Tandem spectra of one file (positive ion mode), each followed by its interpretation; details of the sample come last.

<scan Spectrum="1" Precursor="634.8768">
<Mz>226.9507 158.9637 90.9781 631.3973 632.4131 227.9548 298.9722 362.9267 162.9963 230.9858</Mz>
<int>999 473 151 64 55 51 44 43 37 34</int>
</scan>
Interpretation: Reads as inorganic or metal-containing ion. Retention time: 11.9 min.

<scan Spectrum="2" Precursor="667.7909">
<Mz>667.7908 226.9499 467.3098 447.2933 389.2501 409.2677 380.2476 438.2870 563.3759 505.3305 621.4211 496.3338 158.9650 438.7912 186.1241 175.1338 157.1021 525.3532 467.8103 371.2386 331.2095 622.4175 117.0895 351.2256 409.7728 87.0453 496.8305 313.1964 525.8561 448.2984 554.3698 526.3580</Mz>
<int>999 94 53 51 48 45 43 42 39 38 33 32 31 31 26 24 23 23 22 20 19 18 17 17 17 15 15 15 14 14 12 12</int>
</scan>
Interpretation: Reads as inorganic or metal-containing ion. A better scan would help confirm this. Retention time: 11.6 min.

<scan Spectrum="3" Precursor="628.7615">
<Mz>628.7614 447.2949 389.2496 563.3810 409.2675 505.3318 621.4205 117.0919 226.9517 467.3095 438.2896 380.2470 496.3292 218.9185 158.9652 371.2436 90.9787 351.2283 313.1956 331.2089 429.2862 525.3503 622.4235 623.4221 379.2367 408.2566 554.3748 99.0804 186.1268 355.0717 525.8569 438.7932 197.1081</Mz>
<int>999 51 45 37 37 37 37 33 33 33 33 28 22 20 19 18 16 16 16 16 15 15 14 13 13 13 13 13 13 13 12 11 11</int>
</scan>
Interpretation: Reads as inorganic or metal-containing ion. A better scan would help confirm this. Retention time: 11.0 min.

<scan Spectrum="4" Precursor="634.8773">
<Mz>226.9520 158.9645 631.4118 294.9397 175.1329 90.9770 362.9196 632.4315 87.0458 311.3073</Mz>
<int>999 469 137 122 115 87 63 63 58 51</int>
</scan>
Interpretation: Reads as inorganic or metal-containing ion. Retention time: 11.3 min.

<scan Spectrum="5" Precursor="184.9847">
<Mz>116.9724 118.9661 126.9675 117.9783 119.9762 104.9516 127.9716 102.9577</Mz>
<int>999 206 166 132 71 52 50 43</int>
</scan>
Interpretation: Reads as inorganic or metal-containing ion. Retention time: 11.6 min.

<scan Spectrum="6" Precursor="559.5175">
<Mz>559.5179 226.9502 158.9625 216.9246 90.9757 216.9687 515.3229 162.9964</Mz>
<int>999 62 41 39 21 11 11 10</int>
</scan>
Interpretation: Composition C34H68N2NaO2+; not identified further. This ion alone may not settle the call. Retention time: 11.6 min.

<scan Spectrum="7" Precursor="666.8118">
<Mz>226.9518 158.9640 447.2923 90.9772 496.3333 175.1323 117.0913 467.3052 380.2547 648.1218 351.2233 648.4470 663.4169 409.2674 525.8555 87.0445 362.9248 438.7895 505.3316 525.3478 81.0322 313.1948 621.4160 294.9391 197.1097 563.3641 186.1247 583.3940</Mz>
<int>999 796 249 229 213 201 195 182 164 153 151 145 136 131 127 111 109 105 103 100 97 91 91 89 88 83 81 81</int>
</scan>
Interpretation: Small ions: 117.0913 C6H13O2+, 87.0445 C4H7O2+. Formula: undetermined. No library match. Retention time: 11.4 min.

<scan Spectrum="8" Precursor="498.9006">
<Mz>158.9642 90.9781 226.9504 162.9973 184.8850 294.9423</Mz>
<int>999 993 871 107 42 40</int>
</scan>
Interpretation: Likely salt cluster ion: C7H3O10F6Na6+. Retention time: 11.8 min.

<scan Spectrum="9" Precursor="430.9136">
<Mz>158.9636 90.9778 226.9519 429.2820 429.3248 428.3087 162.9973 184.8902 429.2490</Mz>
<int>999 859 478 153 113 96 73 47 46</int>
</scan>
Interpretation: Likely salt cluster ion: C6H6O12Na7+. Retention time: 11.6 min.

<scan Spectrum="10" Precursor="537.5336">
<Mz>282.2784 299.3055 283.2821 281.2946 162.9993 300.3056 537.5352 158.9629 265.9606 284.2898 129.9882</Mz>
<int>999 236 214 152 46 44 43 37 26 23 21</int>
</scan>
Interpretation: [M+H]+ of C34H68N2O2; a weak lead is N-[2-(hexadecanoylamino)ethyl]hexadecanamide, CCCCCCCCCCCCCCCC(=O)NCCNC(=O)CCCCCCCCCCCCCCC or something close to it. Class: Fatty Acyls. Retention time: 11.7 min.
Structure candidates for C34H68N2O2 [M+H]+, most likely first: N-[2-(hexadecanoylamino)ethyl]hexadecanamide, CCCCCCCCCCCCCCCC(=O)NCCNC(=O)CCCCCCCCCCCCCCC (0.68); something else (0.32)
Peak assignments: 281.2946 C18H37N2+; 282.2784 C18H36NO+; 299.3055 C18H39N2O+; 537.5352 C34H69N2O2+ precursor

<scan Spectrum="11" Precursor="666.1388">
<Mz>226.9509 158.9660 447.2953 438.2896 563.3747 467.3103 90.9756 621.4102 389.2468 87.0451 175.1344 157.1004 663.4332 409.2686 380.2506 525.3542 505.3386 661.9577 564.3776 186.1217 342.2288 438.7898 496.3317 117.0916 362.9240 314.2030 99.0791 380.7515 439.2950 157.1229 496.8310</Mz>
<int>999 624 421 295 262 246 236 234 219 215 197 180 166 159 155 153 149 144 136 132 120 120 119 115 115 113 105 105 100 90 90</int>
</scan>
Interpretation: Small ions: 157.1229 C9H17O2+, 117.0916 C6H13O2+. Formula: undetermined. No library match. Retention time: 11.5 min.

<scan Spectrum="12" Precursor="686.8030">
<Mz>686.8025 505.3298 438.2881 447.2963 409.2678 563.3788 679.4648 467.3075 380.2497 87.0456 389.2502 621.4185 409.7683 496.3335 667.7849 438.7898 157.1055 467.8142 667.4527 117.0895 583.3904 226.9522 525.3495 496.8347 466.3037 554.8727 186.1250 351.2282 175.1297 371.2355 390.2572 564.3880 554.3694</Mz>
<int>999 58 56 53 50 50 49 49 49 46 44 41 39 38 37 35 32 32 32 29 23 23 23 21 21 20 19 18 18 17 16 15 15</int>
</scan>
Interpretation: Reads as inorganic or metal-containing ion. A better scan would help confirm this. Retention time: 11.8 min.

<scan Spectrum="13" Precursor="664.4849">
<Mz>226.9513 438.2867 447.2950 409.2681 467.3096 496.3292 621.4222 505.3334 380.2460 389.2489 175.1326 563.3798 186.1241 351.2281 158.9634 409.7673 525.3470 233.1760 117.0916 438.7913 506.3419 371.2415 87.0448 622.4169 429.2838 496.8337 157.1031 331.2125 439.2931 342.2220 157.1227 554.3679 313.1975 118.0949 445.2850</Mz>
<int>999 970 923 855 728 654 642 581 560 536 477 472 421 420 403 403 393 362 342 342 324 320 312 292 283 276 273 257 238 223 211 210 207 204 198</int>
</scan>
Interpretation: Small ions: 157.1227 C9H17O2+, 117.0916 C6H13O2+, 87.0448 C4H7O2+. Formula: undetermined. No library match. Retention time: 11.6 min.

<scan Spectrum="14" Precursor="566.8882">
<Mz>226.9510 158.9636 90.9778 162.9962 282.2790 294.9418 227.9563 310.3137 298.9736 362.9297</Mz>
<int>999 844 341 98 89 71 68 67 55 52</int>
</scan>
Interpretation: Reads as inorganic or metal-containing ion. Retention time: 11.5 min.

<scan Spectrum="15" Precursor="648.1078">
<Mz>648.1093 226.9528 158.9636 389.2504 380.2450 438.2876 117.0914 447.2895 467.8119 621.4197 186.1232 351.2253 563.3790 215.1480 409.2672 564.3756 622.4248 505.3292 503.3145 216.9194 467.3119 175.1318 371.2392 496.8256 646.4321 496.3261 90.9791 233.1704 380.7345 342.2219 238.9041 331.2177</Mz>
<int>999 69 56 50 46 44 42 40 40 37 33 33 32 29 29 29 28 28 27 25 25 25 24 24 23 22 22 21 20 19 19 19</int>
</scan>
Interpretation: Reads as inorganic or metal-containing ion. A better scan would help confirm this. Retention time: 11.2 min.

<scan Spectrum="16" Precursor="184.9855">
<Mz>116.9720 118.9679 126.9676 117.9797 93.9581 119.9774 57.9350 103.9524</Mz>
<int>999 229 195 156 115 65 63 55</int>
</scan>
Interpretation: Reads as inorganic or metal-containing ion. Retention time: 11.1 min.

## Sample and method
Organism: Mus musculus
Acquired on: maXis
Preparation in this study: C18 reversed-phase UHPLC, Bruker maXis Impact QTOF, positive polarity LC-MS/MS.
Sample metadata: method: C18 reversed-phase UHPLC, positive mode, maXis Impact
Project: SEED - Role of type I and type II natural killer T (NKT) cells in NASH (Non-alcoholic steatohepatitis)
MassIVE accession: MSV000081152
